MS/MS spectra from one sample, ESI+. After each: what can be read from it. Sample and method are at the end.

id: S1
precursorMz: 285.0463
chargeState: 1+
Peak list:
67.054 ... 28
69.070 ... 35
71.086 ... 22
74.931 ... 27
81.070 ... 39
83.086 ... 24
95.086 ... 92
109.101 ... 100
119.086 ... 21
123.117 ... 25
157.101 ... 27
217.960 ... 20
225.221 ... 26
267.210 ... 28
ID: By mass alone: 83.086 C6H11+, 81.070 C6H9+, 71.086 C5H11+, 69.070 C5H9+, 67.054 C5H7+. Observed at 830 s.

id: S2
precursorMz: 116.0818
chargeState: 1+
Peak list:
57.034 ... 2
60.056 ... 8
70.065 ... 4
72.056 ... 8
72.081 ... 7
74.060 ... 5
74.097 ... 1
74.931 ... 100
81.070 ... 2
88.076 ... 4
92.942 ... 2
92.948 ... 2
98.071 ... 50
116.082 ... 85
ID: Ion formula probably C4H10N3O+. Observed at 842 s.

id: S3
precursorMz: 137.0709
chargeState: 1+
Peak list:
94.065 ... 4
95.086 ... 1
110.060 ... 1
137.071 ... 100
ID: Likely 1-Methylnicotinamide, C[n+]1cccc(C(N)=O)c1 (C7H9N2O, [M]+). Likely class: Pyridines and derivatives. Observed at 844 s.
Peak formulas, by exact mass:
  137.071 = C7H9N2O+ precursor
  110.060 = C6H8NO+ (HCN lost)
  94.065 = C6H8N+ (HNCO lost)
Possible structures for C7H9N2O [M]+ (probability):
  1-Methylnicotinamide, C[n+]1cccc(C(N)=O)c1, p=87%
  something else, p=13%

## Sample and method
Organism: Mus musculus
Acquired on: Thermo Exactive Plus Orbitrap
Material: bone marrow-derived macrophages
Genotype: wild type
Time: 9 h
Method: HILIC, positive mode
Treatment: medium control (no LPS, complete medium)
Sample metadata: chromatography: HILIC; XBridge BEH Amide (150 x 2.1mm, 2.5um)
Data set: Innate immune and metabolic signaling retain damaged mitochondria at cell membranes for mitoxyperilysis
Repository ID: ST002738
